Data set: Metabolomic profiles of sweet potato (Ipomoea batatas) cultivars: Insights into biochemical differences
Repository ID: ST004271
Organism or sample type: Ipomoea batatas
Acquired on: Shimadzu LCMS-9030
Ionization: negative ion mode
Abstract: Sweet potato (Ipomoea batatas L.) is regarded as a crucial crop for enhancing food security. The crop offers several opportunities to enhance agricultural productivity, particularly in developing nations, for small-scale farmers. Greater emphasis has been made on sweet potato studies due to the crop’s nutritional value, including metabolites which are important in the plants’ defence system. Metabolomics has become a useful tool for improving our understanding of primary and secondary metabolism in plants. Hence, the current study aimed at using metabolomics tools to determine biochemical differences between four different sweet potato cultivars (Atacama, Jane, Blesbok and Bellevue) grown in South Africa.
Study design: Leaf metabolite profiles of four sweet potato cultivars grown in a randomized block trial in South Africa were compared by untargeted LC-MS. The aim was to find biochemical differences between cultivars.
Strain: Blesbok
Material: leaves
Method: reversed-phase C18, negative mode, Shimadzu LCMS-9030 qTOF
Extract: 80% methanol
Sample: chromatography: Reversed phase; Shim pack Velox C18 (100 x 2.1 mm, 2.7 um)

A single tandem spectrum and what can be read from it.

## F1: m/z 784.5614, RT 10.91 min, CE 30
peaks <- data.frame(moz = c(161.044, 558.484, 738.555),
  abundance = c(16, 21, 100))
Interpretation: Best ion formula, uncertain: C43H78NO11-. This scan alone may not settle the call.
